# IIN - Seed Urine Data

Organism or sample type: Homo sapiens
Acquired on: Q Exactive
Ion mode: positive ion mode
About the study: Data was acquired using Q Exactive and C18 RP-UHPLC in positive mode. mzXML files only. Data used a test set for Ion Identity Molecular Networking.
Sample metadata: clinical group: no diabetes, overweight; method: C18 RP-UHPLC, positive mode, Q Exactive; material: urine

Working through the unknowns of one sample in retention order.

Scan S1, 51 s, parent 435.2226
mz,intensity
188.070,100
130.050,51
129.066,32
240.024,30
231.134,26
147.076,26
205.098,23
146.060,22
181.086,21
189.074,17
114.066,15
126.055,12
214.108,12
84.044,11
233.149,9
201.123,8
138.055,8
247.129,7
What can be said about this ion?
Tentative composition C21H31N4O6+. Confidence 0.51.
Assigned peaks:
  247.129 C10H19N2O5+
  240.024 C8H6N3O6+
  233.149 C10H21N2O4+
  231.134 C10H19N2O4+
  214.108 C10H16NO4+
  205.098 C11H13N2O2+
  201.123 C9H17N2O3+
  188.070 C11H10NO2+
  181.086 C10H13O3+
  147.076 C5H11N2O3+
  146.060 C9H8NO+
  138.055 C7H8NO2+
  130.050 C5H8NO3+
  129.066 C5H9N2O2+
  126.055 C6H8NO2+
  114.066 C4H8N3O+
  84.044 C4H6NO+

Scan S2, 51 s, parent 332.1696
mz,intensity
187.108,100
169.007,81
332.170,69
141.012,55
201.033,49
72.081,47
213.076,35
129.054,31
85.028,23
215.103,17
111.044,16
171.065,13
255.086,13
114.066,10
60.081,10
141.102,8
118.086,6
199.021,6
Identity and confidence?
Tentative composition C15H26NO7+. Much of the strong signal is not assigned to this ion.

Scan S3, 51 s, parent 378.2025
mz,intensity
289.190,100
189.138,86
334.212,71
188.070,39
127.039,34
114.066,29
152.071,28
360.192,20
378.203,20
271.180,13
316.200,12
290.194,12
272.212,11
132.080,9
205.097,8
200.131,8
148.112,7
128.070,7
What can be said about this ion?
Ranked ion formulas (unconfirmed): C19H28N3O5+ 0.42. Losses from the precursor: H2O to 360.192, CO2 to 334.212. Fragments with one fitting formula: 152.071 C8H10NO2+, 148.112 C10H14N+, 132.080 C9H10N+, 128.070 C6H10NO2+, 127.039 C6H7O3+, 114.066 C4H8N3O+.

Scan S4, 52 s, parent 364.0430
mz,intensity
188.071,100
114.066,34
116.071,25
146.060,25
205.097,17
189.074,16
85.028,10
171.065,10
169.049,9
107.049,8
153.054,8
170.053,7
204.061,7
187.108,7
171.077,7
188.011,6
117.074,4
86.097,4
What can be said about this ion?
Tentative composition C14H15KNO8+. Another ion of the same compound would help confirm this. Confidence 0.63.
Assigned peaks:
  188.071 C11H10NO2+
  188.011 C8H7KNO2+
  171.065 C8H11O4+
  169.049 C8H9O4+
  153.054 C8H9O3+
  146.060 C9H8NO+
  116.071 C5H10NO2+
  107.049 C7H7O+
  85.028 C4H5O2+

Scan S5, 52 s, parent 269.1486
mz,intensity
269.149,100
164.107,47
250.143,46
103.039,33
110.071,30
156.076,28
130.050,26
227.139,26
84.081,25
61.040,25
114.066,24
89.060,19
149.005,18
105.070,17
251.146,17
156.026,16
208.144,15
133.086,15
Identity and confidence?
Ion C13H21N2O4+, likely [M+H]+ of C13H20N2O4; structure open. A better scan would help confirm this. Confidence 0.73.
Assigned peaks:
  269.149 C13H21N2O4+ (precursor)
  227.139 C11H19N2O3+ (C2H2O lost)
  164.107 C10H14NO+
  133.086 C6H13O3+
  130.050 C5H8NO3+
  105.070 C8H9+
  103.039 C4H7O3+
  89.060 C4H9O2+
  84.081 C5H10N+

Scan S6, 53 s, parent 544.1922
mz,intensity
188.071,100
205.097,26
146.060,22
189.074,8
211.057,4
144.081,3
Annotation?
Ranked ion formulas (unconfirmed): C26H30N3O10+ 0.11.

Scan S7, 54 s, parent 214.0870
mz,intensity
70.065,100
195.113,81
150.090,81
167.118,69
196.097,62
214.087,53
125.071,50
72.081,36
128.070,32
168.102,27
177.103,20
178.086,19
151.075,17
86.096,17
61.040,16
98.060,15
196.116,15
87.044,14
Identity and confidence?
Tentative composition C8H17NNaO2S+. Another ion of the same compound would help confirm this.

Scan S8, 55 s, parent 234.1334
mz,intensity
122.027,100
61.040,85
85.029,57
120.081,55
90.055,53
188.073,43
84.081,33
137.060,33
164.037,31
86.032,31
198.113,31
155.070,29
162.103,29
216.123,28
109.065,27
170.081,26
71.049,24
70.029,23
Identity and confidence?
Ion formula C10H20NO5+; adduct and structure open. A better scan would help confirm this. Confidence 0.95.
Assigned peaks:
  216.123 C10H18NO4+ (H2O lost)
  198.113 C10H16NO3+ (2 H2O lost)
  170.081 C8H12NO3+ (C2H8O2 lost)
  155.070 C8H11O3+ (C2H9NO2 lost)
  137.060 C8H9O2+ (C2H11NO3 lost)
  109.065 C7H9O+
  85.029 C4H5O2+
  71.049 C4H7O+
